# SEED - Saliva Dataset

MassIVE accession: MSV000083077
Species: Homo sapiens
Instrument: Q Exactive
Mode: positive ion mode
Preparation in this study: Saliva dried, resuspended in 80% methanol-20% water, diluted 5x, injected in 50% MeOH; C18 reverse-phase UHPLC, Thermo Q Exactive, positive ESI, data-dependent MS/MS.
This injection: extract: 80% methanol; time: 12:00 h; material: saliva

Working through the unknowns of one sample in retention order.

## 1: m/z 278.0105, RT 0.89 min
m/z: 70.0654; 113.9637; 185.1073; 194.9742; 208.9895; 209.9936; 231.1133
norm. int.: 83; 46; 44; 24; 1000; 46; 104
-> Probably not a sample metabolite as such: iron adduct ion, FeC8H15N2O3Cl+. (p = 0.78)

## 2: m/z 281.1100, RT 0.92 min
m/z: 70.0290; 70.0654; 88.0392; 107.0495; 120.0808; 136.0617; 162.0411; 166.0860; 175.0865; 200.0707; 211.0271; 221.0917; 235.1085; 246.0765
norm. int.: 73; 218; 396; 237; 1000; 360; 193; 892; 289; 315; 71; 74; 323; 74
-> Small ions: 162.0411 C6H4N5O+, 120.0808 C8H10N+, 107.0495 C7H7O+, 88.0392 C3H6NO2+, 70.0654 C4H8N+, 70.0290 C3H4NO+. Possible markers: 120.0808 (phenylalanine immonium), 70.0654 (proline immonium).

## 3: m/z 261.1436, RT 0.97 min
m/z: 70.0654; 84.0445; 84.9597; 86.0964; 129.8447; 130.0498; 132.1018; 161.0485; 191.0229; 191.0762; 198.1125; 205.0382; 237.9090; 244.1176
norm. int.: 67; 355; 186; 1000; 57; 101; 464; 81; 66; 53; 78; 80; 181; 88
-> Tentatively gamma-Glutamylleucine, CC(C)CC(NC(=O)CCC(N)C(=O)O)C(=O)O or a related isomer (C11H20N2O5, [M+H]+). Likely class: Carboxylic acids and derivatives. (p = 0.55).
Fragment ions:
70.0654 = C4H8N+
84.0445 = C4H6NO+
86.0964 = C5H12N+
130.0498 = C5H8NO3+
132.1018 = C6H14NO2+
198.1125 = C10H16NO3+
244.1176 = C11H18NO5+
Candidates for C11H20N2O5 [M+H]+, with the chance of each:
gamma-Glutamylleucine, CC(C)CC(NC(=O)CCC(N)C(=O)O)C(=O)O 0.55
gamma-Glu-Ile, CCC(C)C(NC(=O)CCC(N)C(=O)O)C(=O)O 0.15
2-[[(4S)-4-amino-4-carboxybutanoyl]amino]hexanoic acid, CCCCC(NC(=O)CCC(N)C(=O)O)C(=O)O 0.08
none of these 0.22

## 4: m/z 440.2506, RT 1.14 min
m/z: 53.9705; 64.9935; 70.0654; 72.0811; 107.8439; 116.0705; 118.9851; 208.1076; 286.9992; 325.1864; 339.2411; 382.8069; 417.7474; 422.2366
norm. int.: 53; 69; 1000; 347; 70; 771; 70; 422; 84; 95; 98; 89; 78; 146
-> Small ions: 116.0705 C5H10NO2+, 72.0811 C4H10N+, 70.0654 C4H8N+. Possible markers: 70.0654 (proline immonium).

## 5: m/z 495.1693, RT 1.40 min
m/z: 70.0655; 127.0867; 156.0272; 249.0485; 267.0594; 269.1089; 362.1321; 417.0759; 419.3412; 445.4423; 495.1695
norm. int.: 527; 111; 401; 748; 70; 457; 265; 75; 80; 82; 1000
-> Ion formula probably C19H28N4NaO10+. This scan alone may not settle the call. (p = 0.67).
Fragment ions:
70.0655 = C4H8N+
127.0867 = C6H11N2O+
156.0272 = C4H7NNaO4+
249.0485 = C9H10N2NaO5+
267.0594 = C9H12N2NaO6+
269.1089 = C7H17N4O7+
362.1321 = C15H21N3NaO6+
495.1695 = precursor

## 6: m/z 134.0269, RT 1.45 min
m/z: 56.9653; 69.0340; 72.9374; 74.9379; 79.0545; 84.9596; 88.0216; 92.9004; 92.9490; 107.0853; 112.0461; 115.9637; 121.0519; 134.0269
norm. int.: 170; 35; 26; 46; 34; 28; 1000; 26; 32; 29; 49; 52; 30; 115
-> Ion formula probably C4H8NO2S+. The call may need more than this one scan. (p = 0.66).
Fragment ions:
88.0216 = C3H6NS+
134.0269 = precursor
Candidates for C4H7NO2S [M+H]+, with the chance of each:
Thiazolidine-4-carboxylic acid, O=C(O)C1CSCN1 0.45
3,4-dihydro-2H-1,3-thiazole-1-carboxylic acid, O=C(O)S1=CCNC1 0.06
none of these 0.49

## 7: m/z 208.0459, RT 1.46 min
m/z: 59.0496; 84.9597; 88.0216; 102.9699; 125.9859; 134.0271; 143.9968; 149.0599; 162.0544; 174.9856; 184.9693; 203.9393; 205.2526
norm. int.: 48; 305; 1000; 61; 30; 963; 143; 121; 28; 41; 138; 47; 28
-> Ion formula probably C7H14NO2S2+. The call may need more than this one scan. (p = 0.82).
Fragment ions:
59.0496 = C3H7O+
88.0216 = C3H6NS+
134.0271 = C4H8NO2S+
Candidates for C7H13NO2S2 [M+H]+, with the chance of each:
methyl 3-(dimethylcarbamothioylsulfanyl)propanoate, COC(=O)CCSC(=S)N(C)C 0.20
CC(CC(=O)O)SC(=S)N(C)C (in silico) 0.05
none of these 0.75

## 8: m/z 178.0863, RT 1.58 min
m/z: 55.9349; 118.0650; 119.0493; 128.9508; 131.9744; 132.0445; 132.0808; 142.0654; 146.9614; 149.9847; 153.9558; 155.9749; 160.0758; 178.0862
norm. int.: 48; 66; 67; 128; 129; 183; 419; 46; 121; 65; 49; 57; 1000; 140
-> Ion formula C10H12NO2+; adduct and structure open. This scan alone may not settle the call. (p = 0.98).
Fragment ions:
118.0650 = C8H8N+
119.0493 = C8H7O+
132.0445 = C8H6NO+
132.0808 = C9H10N+
142.0654 = C10H8N+
160.0758 = C10H10NO+
178.0862 = precursor
Candidates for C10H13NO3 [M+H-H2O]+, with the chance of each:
N-Acetyldopamine, CC(=O)NCCc1ccc(O)c(O)c1 0.30
none of these 0.70

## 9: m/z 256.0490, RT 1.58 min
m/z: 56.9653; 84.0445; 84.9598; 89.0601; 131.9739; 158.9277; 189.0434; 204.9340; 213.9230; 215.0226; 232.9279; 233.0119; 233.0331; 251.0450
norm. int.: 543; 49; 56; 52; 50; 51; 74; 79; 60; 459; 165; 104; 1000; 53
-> Probably not a sample metabolite as such: calcium adduct ion, CaC9H14NO5+. (p = 0.63)

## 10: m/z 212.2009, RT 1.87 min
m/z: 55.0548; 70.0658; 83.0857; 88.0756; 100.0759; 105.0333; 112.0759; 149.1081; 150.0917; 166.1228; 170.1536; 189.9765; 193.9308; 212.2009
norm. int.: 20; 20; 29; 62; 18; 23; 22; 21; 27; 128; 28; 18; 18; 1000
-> Ion formula probably C13H26NO+.

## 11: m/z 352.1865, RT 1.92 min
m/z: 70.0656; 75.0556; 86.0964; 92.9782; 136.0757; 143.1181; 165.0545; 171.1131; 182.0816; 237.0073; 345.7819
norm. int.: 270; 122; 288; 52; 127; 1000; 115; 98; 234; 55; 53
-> Tentatively Gly-Ile-Tyr, CCC(C)C(NC(=O)CN)C(=O)NC(Cc1ccc(O)cc1)C(=O)O or a related isomer (C17H25N3O5, [M+H]+). (p = 0.52).
Fragment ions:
70.0656 = C4H8N+
75.0556 = C2H7N2O+
86.0964 = C5H12N+
136.0757 = C8H10NO+
143.1181 = C7H15N2O+
165.0545 = C9H9O3+
171.1131 = C8H15N2O2+
182.0816 = C9H12NO3+
Candidates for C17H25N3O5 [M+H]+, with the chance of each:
Gly-Leu-Tyr, CC(C)CC(NC(=O)CN)C(=O)NC(Cc1ccc(O)cc1)C(=O)O 0.20
Gly-Ile-Tyr, CCC(C)C(NC(=O)CN)C(=O)NC(Cc1ccc(O)cc1)C(=O)O 0.12
none of these 0.68

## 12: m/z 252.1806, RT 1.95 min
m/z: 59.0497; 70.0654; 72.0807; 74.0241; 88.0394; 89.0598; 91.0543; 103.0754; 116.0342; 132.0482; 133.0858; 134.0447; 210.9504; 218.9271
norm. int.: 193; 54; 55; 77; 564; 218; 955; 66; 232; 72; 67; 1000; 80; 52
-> Ion formula probably C11H26NO5+. This scan alone may not settle the call. (p = 0.82).
Fragment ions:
59.0497 = C3H7O+
70.0654 = C4H8N+
72.0807 = C4H10N+
74.0241 = C2H4NO2+
88.0394 = C3H6NO2+
89.0598 = C4H9O2+
91.0543 = C7H7+
103.0754 = C5H11O2+
116.0342 = C4H6NO3+
133.0858 = C6H13O3+
134.0447 = C4H8NO4+
Candidates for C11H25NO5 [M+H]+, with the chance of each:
2-[2-[2-[2-(2-methoxyethoxy)ethoxy]ethoxy]ethoxy]ethanamine, COCCOCCOCCOCCOCCN 0.17
none of these 0.83

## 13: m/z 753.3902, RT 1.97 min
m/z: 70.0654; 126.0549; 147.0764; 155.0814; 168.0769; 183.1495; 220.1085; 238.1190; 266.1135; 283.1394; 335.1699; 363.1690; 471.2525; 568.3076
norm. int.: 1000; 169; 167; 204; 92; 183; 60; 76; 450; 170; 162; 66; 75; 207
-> Small ions: 147.0764 C5H11N2O3+, 126.0549 C6H8NO2+, 70.0654 C4H8N+. Possible markers: 70.0654 (proline immonium).

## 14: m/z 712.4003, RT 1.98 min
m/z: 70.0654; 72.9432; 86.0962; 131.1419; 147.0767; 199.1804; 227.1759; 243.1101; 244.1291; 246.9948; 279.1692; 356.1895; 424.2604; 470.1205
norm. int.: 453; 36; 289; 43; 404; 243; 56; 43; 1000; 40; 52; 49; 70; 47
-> Small ions: 147.0767 C5H11N2O3+, 86.0962 C5H12N+, 70.0654 C4H8N+. Possible markers: 86.0962 (leucine or isoleucine immonium), 70.0654 (proline immonium).

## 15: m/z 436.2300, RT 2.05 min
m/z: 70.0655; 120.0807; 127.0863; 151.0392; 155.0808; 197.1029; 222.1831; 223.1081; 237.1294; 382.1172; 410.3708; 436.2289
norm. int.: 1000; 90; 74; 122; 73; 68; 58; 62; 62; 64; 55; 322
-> Likely formula C19H29N7O5 ([M+H]+, ion C19H30N7O5+). Likely class: Polypeptides. This scan alone may not settle the call. (p = 0.93).
Fragment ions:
70.0655 = C4H8N+
120.0807 = C8H10N+
127.0863 = C6H11N2O+
151.0392 = C8H7O3+
155.0808 = C7H11N2O2+
197.1029 = C8H13N4O2+
223.1081 = C11H15N2O3+
436.2289 = precursor

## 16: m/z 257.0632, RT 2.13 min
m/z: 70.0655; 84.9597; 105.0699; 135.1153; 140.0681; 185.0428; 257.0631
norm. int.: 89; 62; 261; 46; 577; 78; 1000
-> Small ions: 105.0699 C8H9+, 70.0655 C4H8N+. Possible markers: 70.0655 (proline immonium).

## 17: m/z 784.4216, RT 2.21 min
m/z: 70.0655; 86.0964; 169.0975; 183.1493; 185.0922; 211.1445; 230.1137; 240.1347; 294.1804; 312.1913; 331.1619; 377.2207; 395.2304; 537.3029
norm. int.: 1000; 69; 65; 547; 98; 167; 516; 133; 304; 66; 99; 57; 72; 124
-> Small ions: 86.0964 C5H12N+, 70.0655 C4H8N+. Possible markers: 70.0655 (proline immonium).

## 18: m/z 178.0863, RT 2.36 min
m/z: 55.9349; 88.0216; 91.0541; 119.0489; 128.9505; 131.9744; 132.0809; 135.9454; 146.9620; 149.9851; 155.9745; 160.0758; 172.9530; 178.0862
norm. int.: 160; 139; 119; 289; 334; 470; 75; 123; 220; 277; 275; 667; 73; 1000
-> Ion formula C10H12NO2+; adduct and structure open. This scan alone may not settle the call.

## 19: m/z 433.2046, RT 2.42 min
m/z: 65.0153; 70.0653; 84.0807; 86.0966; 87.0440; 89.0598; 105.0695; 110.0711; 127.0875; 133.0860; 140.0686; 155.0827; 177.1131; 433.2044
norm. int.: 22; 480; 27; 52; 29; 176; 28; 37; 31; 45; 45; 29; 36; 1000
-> Small ions: 133.0860 C6H13O3+, 110.0711 C5H8N3+, 105.0695 C8H9+, 89.0598 C4H9O2+, 87.0440 C4H7O2+, 86.0966 C5H12N+, 84.0807 C5H10N+, 70.0653 C4H8N+. Possible markers: 89.0598 (polyethylene glycol unit), 70.0653 (proline immonium).

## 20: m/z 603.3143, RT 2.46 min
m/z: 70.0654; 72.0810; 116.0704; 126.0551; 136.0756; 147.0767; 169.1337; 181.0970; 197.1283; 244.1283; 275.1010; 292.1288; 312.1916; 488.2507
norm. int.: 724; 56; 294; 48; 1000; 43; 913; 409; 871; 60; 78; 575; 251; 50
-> Small ions: 169.1337 C9H17N2O+, 136.0756 C8H10NO+, 116.0704 C5H10NO2+, 72.0810 C4H10N+, 70.0654 C4H8N+. Possible markers: 136.0756 (tyrosine immonium), 70.0654 (proline immonium).

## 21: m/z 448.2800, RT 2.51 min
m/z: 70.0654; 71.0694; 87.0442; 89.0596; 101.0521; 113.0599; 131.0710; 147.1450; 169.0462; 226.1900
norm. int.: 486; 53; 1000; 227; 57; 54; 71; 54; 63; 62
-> Small ions: 131.0710 C6H11O3+, 113.0599 C6H9O2+, 89.0596 C4H9O2+, 87.0442 C4H7O2+, 70.0654 C4H8N+. Possible markers: 89.0596 (polyethylene glycol unit), 70.0654 (proline immonium).

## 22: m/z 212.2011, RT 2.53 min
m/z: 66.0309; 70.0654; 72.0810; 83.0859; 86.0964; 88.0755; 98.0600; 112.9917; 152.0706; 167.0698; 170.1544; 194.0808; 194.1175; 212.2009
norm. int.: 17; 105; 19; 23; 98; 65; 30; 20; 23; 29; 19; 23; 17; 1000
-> Likely formula C13H25NO ([M+H]+, ion C13H26NO+). (p = 0.84).
Fragment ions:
70.0654 = C4H8N+
72.0810 = C4H10N+
83.0859 = C6H11+
86.0964 = C5H12N+
88.0755 = C4H10NO+
98.0600 = C5H8NO+
170.1544 = C10H20NO+
212.2009 = precursor

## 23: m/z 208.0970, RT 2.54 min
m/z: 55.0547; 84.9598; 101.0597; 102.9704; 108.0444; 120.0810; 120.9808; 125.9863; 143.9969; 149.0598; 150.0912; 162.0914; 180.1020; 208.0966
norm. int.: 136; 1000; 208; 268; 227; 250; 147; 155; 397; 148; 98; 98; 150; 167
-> Probably not a sample metabolite as such: calcium adduct ion, CaC5H18N3O3+. (p = 0.67)

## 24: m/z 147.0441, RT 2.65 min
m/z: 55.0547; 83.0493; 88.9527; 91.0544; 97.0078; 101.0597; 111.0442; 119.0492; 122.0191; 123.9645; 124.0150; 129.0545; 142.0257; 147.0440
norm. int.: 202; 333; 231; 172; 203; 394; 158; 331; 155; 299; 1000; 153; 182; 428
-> Ion formula C9H7O2+; adduct and structure open. Some main peaks are unassigned, so the spectrum may be mixed.

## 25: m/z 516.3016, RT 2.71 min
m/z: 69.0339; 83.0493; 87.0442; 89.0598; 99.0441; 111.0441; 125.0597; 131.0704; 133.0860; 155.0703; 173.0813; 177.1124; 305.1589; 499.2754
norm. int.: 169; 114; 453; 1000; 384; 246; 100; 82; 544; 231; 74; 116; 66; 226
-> Ion formula probably C22H46NO12+. (p = 0.69).
Fragment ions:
69.0339 = C4H5O+
83.0493 = C5H7O+
87.0442 = C4H7O2+
89.0598 = C4H9O2+
99.0441 = C5H7O2+
111.0441 = C6H7O2+
125.0597 = C7H9O2+
131.0704 = C6H11O3+
133.0860 = C6H13O3+
155.0703 = C8H11O3+
173.0813 = C8H13O4+
177.1124 = C8H17O4+
499.2754 = C22H43O12+
Candidates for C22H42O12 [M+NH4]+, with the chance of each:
OCCOCCOCCOCCOC1COC2C(OCCOCCOCCOCCO)COC12 0.28
O=C(CCCCC(=O)OCCOCCOCCOCCO)OCCOCCOCCOCCO 0.06
OCCOCCOCCOCCOCCOC1COC2C(OCCOCCOCCO)COC12 (in silico) 0.03
none of these 0.63

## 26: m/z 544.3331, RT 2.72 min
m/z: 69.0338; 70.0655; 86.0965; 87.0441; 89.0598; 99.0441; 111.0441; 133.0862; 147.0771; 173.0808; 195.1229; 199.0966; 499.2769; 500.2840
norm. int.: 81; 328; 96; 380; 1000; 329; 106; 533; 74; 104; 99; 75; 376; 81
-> Ion formula probably C24H50NO12+. (p = 0.75).
Fragment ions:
69.0338 = C4H5O+
87.0441 = C4H7O2+
89.0598 = C4H9O2+
99.0441 = C5H7O2+
111.0441 = C6H7O2+
133.0862 = C6H13O3+
173.0808 = C8H13O4+
195.1229 = C8H19O5+
199.0966 = C10H15O4+
499.2769 = C22H43O12+

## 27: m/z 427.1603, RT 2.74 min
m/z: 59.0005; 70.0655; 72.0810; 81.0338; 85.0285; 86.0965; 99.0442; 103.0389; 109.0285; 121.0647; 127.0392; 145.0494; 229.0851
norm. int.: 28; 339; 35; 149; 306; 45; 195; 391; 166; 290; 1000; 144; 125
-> Tentative formulas, best first: C21H23N4O6+ (100% of fragment height). The first would be C21H22N4O6 as [M+H]+. If C21H23N4O6+: main product ions: 229.0851 C14H13O3+, 145.0494 C6H9O4+, 127.0392 C6H7O3+, 121.0647 C8H9O+, 109.0285 C6H5O2+, 103.0389 C4H7O3+, 99.0442 C5H7O2+, 86.0965 C5H12N+, 85.0285 C4H5O2+, 81.0338 C5H5O+, 70.0655 C4H8N+.

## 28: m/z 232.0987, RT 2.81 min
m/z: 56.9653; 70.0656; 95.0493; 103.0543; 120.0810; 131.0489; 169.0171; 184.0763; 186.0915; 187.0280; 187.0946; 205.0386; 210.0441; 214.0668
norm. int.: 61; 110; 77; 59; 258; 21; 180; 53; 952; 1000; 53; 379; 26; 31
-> Small ions: 120.0810 C8H10N+, 103.0543 C8H7+, 95.0493 C6H7O+, 70.0656 C4H8N+. Possible markers: 120.0810 (phenylalanine immonium).

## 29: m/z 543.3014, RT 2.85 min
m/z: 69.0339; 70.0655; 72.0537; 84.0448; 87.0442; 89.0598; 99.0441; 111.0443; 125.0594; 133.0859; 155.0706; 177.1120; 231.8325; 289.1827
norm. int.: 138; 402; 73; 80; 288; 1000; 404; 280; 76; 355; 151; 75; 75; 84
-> Tentative formulas, best first: C25H43N4O9+ (77% of fragment height). Small ions: 155.0706 C8H11O3+, 133.0859 C6H13O3+, 111.0443 C6H7O2+, 99.0441 C5H7O2+, 89.0598 C4H9O2+, 87.0442 C4H7O2+, 84.0448 C4H6NO+, 70.0655 C4H8N+, 69.0339 C4H5O+. Possible markers: 133.0859 (polyethylene glycol unit), 89.0598 (polyethylene glycol unit), 70.0655 (proline immonium).
